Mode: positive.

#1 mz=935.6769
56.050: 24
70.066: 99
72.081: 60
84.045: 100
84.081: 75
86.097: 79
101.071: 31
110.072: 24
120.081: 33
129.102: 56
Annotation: Fragments with one fitting formula: 129.102 C6H13N2O+, 120.081 C8H10N+, 110.072 C5H8N3+, 101.071 C4H9N2O+, 86.097 C5H12N+, 84.081 C5H10N+, 84.045 C4H6NO+, 72.081 C4H10N+, 70.066 C4H8N+, 56.050 C3H6N+. Formula: undetermined. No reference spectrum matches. Observed at 4.2 min.

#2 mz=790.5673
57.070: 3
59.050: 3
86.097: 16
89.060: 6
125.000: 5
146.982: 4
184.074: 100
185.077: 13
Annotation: Fragments with one fitting formula: 89.060 C4H9O2+, 86.097 C5H12N+. Formula: undetermined. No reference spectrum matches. Observed at 6.7 min.

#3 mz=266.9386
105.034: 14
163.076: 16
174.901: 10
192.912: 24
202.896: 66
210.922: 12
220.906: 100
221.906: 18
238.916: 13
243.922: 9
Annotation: Reads as inorganic or metal-containing ion. Observed at 8.3 min.

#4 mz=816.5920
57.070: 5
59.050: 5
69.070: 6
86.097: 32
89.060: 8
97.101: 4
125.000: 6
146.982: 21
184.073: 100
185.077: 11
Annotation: Tentative composition C46H84NNaO7P+. Class: Glycerophospholipids. Observed at 6.5 min.
Assigned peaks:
m/z 146.982 C2H5NaO4P+
m/z 97.101 C7H13+
m/z 86.097 C5H12N+
m/z 69.070 C5H9+
m/z 59.050 C3H7O+
m/z 57.070 C4H9+

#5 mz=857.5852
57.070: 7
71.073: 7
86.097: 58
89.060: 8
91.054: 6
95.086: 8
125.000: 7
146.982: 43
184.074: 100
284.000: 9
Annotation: Tentative composition C48H84NNaO8P+. What was isolated is the M+1 isotope of that ion. Observed at 8.2 min.

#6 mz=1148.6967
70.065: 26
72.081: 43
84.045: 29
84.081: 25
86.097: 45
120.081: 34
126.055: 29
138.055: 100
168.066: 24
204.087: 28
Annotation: Fragments with one fitting formula: 168.066 C8H10NO3+, 138.055 C7H8NO2+, 126.055 C6H8NO2+, 120.081 C8H10N+, 86.097 C5H12N+, 84.081 C5H10N+, 84.045 C4H6NO+, 72.081 C4H10N+, 70.065 C4H8N+. Formula: undetermined. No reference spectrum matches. Observed at 4.2 min.

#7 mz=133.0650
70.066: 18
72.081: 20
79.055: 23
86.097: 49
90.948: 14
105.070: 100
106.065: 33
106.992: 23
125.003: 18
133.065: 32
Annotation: Losses from the precursor: CO to 105.070. Fragments with one fitting formula: 105.070 C8H9+, 86.097 C5H12N+, 79.055 C6H7+, 72.081 C4H10N+, 70.066 C4H8N+. Formula: undetermined. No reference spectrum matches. Observed at 2.5 min.

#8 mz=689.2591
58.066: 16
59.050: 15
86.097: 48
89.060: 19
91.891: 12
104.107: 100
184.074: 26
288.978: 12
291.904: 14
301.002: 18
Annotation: Fragments with one fitting formula: 104.107 C5H14NO+, 89.060 C4H9O2+, 86.097 C5H12N+, 59.050 C3H7O+, 58.066 C3H8N+. Formula: undetermined. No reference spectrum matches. Observed at 5.2 min.

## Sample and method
Organism or sample type: Mus musculus
Mass spectrometer: Q Exactive
Sample: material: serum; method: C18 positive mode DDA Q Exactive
Project: Maternal Infant Mouse Antibiotics
Keywords: antibiotics, milk
